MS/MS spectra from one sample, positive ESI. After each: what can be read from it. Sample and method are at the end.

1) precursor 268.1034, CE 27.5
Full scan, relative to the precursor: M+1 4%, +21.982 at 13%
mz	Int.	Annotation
81.0695	21
95.0854	31
136.0616	999	C5H6N5+ protonated adenine
268.1032	153	C10H14N5O4+ (precursor)
-> Likely Adenosine, Nc1ncnc2c1ncn2C1OC(CO)C(O)C1O (C10H13N5O4, [M+H]+). Class: Purine nucleosides. (p = 0.79). Retention 3.8 min.
Possible structures for C10H13N5O4 [M+H]+ (probability): 0.79 Adenosine, Nc1ncnc2c1ncn2C1OC(CO)C(O)C1O | 0.21 other

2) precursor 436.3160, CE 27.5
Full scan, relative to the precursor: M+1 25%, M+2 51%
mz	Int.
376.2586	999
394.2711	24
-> Formula candidates: C24H42N3O4+, score 0.39. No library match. Retention 3.8 min.

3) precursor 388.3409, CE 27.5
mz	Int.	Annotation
57.0702	67	C4H9+
60.0811	149
71.0856	100	C5H11+
83.0490	31
85.0283	999	C4H5O2+
101.0596	99	C5H9O2+
103.0389	59	C4H7O3+
111.0440	111	C6H7O2+
129.0544	428	C6H9O3+
144.1016	43
145.0493	202	C6H9O4+
147.0650	478	C6H11O4+
175.0152	67
176.0185	33
191.1790	42	C14H23+
209.1895	40	C14H25O+
275.0666	29
276.0706	41
311.2206	64
329.2302	25
331.1296	92
332.1332	344
-> Likely Di(2-ethylhexyl) adipate, CCCCC(CC)COC(=O)CCCCC(=O)OCC(CC)CCCC (C22H42O4, [M+NH4]+). Class: Fatty Acyls. A better scan would help confirm this. (p = 0.87) The spectrum may be mixed. Retention 3.8 min.
Possible structures for C22H42O4 [M+NH4]+ (probability): 0.87 Di(2-ethylhexyl) adipate, CCCCC(CC)COC(=O)CCCCC(=O)OCC(CC)CCCC | 0.13 other

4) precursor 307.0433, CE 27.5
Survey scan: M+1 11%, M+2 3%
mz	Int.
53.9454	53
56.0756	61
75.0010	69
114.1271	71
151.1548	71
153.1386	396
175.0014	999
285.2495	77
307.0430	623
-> Mass differences fit C5H8O4 to 175.0014. No confident formula. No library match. Retention 3.8 min.

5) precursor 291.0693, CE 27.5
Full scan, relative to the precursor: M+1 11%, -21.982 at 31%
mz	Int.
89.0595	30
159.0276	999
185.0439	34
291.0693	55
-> Mass differences fit C5H8O4 to 159.0276. Formula candidates: C10H12N4NaO5+, score 0.36. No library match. Retention 3.9 min.

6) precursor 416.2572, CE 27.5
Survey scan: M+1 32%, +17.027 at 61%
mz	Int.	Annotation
71.0854	71	C5H11+
85.0283	233	C4H5O2+
86.0318	80
108.0808	95	C7H10N+
119.0854	205	C9H11+
120.0806	507	C8H10N+
120.0882	128
129.0542	85
135.0798	94	C9H11O+
146.0954	83	C10H12N+
147.0646	107
148.1116	71	C10H14N+
161.0955	64	C11H13O+
172.1116	72	C12H14N+
173.0950	79	C12H13O+
174.1280	64	C12H16N+
228.1365	67
250.1589	63	C18H20N+
269.1530	98	C18H21O2+
309.1831	72
358.2158	631	C25H28NO+
416.2570	999	C28H34NO2+ (precursor)
-> [M+H]+ of C28H33NO2; a weak lead is Metapristone, CC#CC1(O)CCC2C3CCC4=CC(=O)CCC4=C3C(c3ccc(NC)cc3)CC21C or something close to it. Class: Steroids and steroid derivatives. (p = 0.51). Retention 3.9 min.
Possible structures for C28H33NO2 [M+H]+ (probability): 0.36 Metapristone, CC#CC1(O)CCC2C3CCC4=CC(=O)CCC4=C3C(c3ccc(NC)cc3)CC21C | 0.64 other

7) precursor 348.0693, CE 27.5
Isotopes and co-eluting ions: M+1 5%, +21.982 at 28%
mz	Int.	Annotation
97.0283	31
113.0595	26
136.0616	999	C5H6N5+
137.0455	30
348.0698	28	C10H15N5O7P+ (precursor)
-> [M+H]+ of C10H14N5O7P; a weak lead is adenosine 5'-monophosphate, Nc1ncnc2c1ncn2C1OC(COP(=O)(O)O)C(O)C1O or something close to it. (p = 0.61). Retention 3.9 min.
Possible structures for C10H14N5O7P [M+H]+ (probability): 0.41 adenosine 5'-monophosphate, Nc1ncnc2c1ncn2C1OC(COP(=O)(O)O)C(O)C1O | 0.06 2'-Adenylic acid, Nc1ncnc2c1ncn2C1OC(CO)C(O)C1OP(=O)(O)O | 0.04 3'-AMP, Nc1ncnc2c1ncn2C1OC(CO)C(OP(=O)(O)O)C1O | 0.03 Alpha-adenosine monophosphate, Nc1ncnc2ncn(C3OC(COP(=O)(O)O)C(O)C3O)c12 | 0.46 other

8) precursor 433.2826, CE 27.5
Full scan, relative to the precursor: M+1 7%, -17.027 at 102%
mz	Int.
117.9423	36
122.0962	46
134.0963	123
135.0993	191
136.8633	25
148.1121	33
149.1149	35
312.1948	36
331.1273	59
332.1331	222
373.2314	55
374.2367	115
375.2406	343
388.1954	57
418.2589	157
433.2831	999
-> Ion formula probably C28H37N2O2+. Another ion of the same compound would help confirm this. Retention 3.9 min.

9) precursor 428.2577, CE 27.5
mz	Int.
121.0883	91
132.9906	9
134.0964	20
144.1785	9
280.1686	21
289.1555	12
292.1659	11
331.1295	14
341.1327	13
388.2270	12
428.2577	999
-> Formula candidates: C29H34NO2+, score 0.75. Under C29H34NO2+: fragments: 388.2270 C26H30NO2+, 280.1686 C19H22NO+, 134.0964 C9H12N+. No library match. Retention 3.9 min.

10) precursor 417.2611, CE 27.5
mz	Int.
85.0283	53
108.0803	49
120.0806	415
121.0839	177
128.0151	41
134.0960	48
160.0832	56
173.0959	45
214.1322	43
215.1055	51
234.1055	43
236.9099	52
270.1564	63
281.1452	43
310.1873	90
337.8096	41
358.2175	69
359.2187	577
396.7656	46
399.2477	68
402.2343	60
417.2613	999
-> Low-mass fragments fit 134.0960 C9H12N+, 120.0806 C8H10N+, 108.0803 C7H10N+, 85.0283 C4H5O2+. No confident formula. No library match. Retention 4.0 min.

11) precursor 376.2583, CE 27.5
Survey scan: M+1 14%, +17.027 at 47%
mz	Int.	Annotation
55.9996	6
57.0702	11	C4H9+
100.9972	7	C2HN2O3+
101.0460	7
209.1277	9	C11H17N2O2+
293.1863	34	C16H25N2O3+
302.1860	46	C17H24N3O2+
317.0514	9
376.2587	999	C21H34N3O3+ (precursor)
-> Likely CC(C)(C)C(=O)Nc1cc(NC(=O)C(C)(C)C)cc(NC(=O)C(C)(C)C)c1 (C21H33N3O3, [M+H]+). (p = 0.72). Retention 4.0 min.
Possible structures for C21H33N3O3 [M+H]+ (probability): 0.72 CC(C)(C)C(=O)Nc1cc(NC(=O)C(C)(C)C)cc(NC(=O)C(C)(C)C)c1 | 0.28 other

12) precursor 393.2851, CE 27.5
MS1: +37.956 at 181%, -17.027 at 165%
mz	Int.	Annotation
376.2589	999	C21H34N3O3+
-> Ion formula probably C21H37N4O3+. (p = 0.66). Retention 4.0 min.

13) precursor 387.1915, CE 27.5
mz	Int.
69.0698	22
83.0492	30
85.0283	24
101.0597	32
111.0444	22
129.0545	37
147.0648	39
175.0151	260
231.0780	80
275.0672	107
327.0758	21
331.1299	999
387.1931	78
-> Ion formula probably C21H27N2O5+. A better scan would help confirm this. Retention 4.0 min.

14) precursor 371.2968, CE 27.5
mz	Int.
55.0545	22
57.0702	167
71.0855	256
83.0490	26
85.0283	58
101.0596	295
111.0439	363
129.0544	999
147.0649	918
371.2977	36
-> Tentatively the lipid CAR 14:1 (C21H40NO4, [M]+). What was isolated is the M+1 isotope of that ion. (p = 0.54) The spectrum may be mixed. Retention 4.1 min.

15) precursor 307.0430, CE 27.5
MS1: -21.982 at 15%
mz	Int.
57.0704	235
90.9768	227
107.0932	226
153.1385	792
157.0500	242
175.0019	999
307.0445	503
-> Mass differences fit C5H8O4 to 175.0019. No confident formula. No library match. Retention 4.1 min.

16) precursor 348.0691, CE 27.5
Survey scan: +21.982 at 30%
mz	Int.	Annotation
97.0284	42	C5H5O2+
113.0596	22
136.0616	999	C5H6N5+
348.0684	38	C10H15N5O7P+ (precursor)
-> [M+H]+ of C10H14N5O7P; a weak lead is adenosine 5'-monophosphate, Nc1ncnc2c1ncn2C1OC(COP(=O)(O)O)C(O)C1O or something close to it. (p = 0.61). Retention 4.1 min.
Possible structures for C10H14N5O7P [M+H]+ (probability): 0.41 adenosine 5'-monophosphate, Nc1ncnc2c1ncn2C1OC(COP(=O)(O)O)C(O)C1O | 0.09 2'-Adenylic acid, Nc1ncnc2c1ncn2C1OC(CO)C(O)C1OP(=O)(O)O | 0.06 3'-AMP, Nc1ncnc2c1ncn2C1OC(CO)C(OP(=O)(O)O)C1O | 0.04 Alpha-adenosine monophosphate, Nc1ncnc2ncn(C3OC(COP(=O)(O)O)C(O)C3O)c12 | 0.40 other

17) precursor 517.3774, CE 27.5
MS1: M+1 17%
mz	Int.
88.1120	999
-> Low-mass fragments fit 88.1120 C5H14N+. Formula candidates: C34H49N2O2+, score 0.79. Top candidate: [M+H]+ of C34H48N2O2. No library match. Retention 4.1 min.

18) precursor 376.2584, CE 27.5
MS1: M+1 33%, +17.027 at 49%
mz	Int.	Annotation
101.9932	11
293.1848	25	C16H25N2O3+
302.1859	60	C17H24N3O2+
317.0486	23
325.8601	13
376.2588	999	C21H34N3O3+ (precursor)
-> Likely CC(C)(C)C(=O)Nc1cc(NC(=O)C(C)(C)C)cc(NC(=O)C(C)(C)C)c1 (C21H33N3O3, [M+H]+). A better scan would help confirm this. (p = 0.72). Retention 4.1 min.
Possible structures for C21H33N3O3 [M+H]+ (probability): 0.72 CC(C)(C)C(=O)Nc1cc(NC(=O)C(C)(C)C)cc(NC(=O)C(C)(C)C)c1 | 0.28 other

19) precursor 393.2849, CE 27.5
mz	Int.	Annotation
57.0703	55	C4H9+
149.0229	27
308.1966	32
309.1995	114
375.2470	72
376.2588	999	C21H34N3O3+
-> Ion formula probably C21H37N4O3+. (p = 0.60) The spectrum may be mixed. Retention 4.2 min.
Possible structures for C21H33N3O3 [M+NH4]+ (probability): 0.35 CC(C)(C)C(=O)Nc1cc(NC(=O)C(C)(C)C)cc(NC(=O)C(C)(C)C)c1 | 0.18 N-[3,5-bis(3-methylbutanoylamino)phenyl]-3-methylbutanamide, CC(C)CC(=O)Nc1cc(NC(=O)CC(C)C)cc(NC(=O)CC(C)C)c1 | 0.47 other

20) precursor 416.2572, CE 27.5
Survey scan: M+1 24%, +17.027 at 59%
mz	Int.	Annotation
57.0702	72	C4H9+
60.0811	100	C3H10N+
71.0856	97	C5H11+
85.0283	999	C4H5O2+
85.1009	86	C6H13+
86.0317	255
87.0326	90
119.0854	148	C9H11+
120.0810	524	C8H10N+
129.0541	148
134.0966	80	C9H12N+
145.0501	92
146.0533	105
147.0657	115
158.0963	90	C11H12N+
160.1121	77	C11H14N+
232.2677	72
250.1599	76
269.1535	132	C18H21O2+
293.2246	68
358.2160	549	C25H28NO+
416.2578	996	C28H34NO2+ (precursor)
-> [M+H]+ of C28H33NO2; best candidate, uncertain: Metapristone, CC#CC1(O)CCC2C3CCC4=CC(=O)CCC4=C3C(c3ccc(NC)cc3)CC21C. Class: Steroids and steroid derivatives. A better scan would help confirm this. (p = 0.60). Retention 4.3 min.
Possible structures for C28H33NO2 [M+H]+ (probability): 0.60 Metapristone, CC#CC1(O)CCC2C3CCC4=CC(=O)CCC4=C3C(c3ccc(NC)cc3)CC21C | 0.40 other

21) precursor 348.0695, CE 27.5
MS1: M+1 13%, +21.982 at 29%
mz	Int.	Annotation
97.0285	36
113.0596	33
136.0616	999	C5H6N5+
271.0445	22
348.0708	32	C10H15N5O7P+ (precursor)
-> [M+H]+ of C10H14N5O7P; a weak lead is adenosine 5'-monophosphate, Nc1ncnc2c1ncn2C1OC(COP(=O)(O)O)C(O)C1O or something close to it. (p = 0.52). Retention 4.3 min.
Possible structures for C10H14N5O7P [M+H]+ (probability): 0.41 adenosine 5'-monophosphate, Nc1ncnc2c1ncn2C1OC(COP(=O)(O)O)C(O)C1O | 0.08 2'-Adenylic acid, Nc1ncnc2c1ncn2C1OC(CO)C(O)C1OP(=O)(O)O | 0.05 3'-AMP, Nc1ncnc2c1ncn2C1OC(CO)C(OP(=O)(O)O)C1O | 0.04 Alpha-adenosine monophosphate, Nc1ncnc2ncn(C3OC(COP(=O)(O)O)C(O)C3O)c12 | 0.42 other

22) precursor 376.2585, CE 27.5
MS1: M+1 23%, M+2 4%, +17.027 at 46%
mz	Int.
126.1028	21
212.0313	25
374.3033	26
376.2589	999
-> Ion formula probably C21H34N3O3+. A better scan would help confirm this. Retention 4.3 min.

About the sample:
Acquired on: Thermo Q Exactive Orbitrap
Study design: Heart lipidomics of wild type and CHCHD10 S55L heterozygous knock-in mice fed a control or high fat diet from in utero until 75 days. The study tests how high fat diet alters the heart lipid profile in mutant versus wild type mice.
Run type: pooled QC
Method: positive mode
Sample metadata: chromatography: Reversed phase; Imtakt Cadenza CD-C18 (150 x 2.1mm, 3um); treatment: Control Diet; material: Heart
Dataset: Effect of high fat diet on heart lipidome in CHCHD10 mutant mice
